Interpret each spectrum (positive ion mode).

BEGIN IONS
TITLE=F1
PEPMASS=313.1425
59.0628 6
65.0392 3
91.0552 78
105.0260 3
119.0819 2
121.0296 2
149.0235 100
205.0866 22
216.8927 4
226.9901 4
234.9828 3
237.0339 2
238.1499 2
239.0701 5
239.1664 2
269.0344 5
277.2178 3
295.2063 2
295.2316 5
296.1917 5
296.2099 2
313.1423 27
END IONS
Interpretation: Likely Benzyl butyl phthalate, CCCCOC(=O)c1ccccc1C(=O)OCc1ccccc1 or a close isomer (C19H20O4, [M+H]+). Observed at 9.2 min.
Possible structures for C19H20O4 [M+H]+ (probability): Benzyl butyl phthalate, CCCCOC(=O)c1ccccc1C(=O)OCc1ccccc1: 44%; something else: 56%

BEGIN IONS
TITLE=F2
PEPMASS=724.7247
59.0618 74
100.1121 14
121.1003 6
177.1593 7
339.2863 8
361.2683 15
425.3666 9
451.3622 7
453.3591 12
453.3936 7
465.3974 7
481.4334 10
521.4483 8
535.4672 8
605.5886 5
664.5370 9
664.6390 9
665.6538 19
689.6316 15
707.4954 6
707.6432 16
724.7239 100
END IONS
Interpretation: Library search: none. Formula: undetermined. Losses from the precursor: C3H9N to 665.6538. Low-mass fragments fit 100.1121 C6H14N+, 59.0618 C2H7N2+. Observed at 9.3 min.

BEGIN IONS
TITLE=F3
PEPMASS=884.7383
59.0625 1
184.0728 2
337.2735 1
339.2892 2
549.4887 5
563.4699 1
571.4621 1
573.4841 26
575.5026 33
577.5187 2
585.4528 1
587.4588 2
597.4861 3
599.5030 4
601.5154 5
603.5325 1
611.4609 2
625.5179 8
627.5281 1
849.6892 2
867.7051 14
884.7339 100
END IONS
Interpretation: Peaks explained: 867.7051 C55H95O7+, 625.5179 C41H69O4+, 575.5026 C37H67O4+. Tentative composition C55H98NO7+. Observed at 9.6 min.

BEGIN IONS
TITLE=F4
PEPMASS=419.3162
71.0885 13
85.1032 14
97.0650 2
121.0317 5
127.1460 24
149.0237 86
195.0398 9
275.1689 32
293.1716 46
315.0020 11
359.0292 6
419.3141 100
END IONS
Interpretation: The ion is C26H43O4+. A better scan would help confirm this. Observed at 9.8 min.

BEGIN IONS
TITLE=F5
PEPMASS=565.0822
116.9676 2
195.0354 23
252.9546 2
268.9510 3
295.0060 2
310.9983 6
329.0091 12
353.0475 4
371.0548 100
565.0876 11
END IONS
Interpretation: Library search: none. Ranked ion formulas (unconfirmed): C16H27N2O16P2+ (95% of fragment height); C27H22N2O8PS+ (100% of fragment height). Observed at 9.8 min.

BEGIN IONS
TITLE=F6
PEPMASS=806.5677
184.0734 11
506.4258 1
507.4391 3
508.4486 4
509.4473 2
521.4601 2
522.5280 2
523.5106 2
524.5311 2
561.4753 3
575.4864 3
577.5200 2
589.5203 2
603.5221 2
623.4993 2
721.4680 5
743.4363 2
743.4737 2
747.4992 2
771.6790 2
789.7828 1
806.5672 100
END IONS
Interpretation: C46H81NO8P+; most likely C46H80NO8P as [M+H]+. No structure assigned. Observed at 9.8 min.

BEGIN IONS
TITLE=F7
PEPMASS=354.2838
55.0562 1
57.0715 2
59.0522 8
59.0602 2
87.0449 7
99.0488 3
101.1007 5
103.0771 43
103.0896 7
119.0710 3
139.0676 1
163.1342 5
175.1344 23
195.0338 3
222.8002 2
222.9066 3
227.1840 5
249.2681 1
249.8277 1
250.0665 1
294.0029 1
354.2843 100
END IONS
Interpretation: Tentative composition C17H40NO6+. A better scan would help confirm this. Observed at 9.9 min.

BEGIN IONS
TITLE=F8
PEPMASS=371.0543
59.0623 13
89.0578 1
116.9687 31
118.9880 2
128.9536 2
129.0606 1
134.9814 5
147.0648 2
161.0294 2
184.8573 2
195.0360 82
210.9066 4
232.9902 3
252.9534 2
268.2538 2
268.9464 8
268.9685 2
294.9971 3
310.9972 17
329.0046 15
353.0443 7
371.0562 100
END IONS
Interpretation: Reads as metal adduct ion. Observed at 9.9 min.

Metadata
Source: Homo sapiens
Run details: material: fasted plasma; clinical group: bipolar disorder; method: positive mode QTOF
Title: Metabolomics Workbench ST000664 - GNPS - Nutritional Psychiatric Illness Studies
Tags: Metabolomics Workbench, ST000664, MS analysis
MassIVE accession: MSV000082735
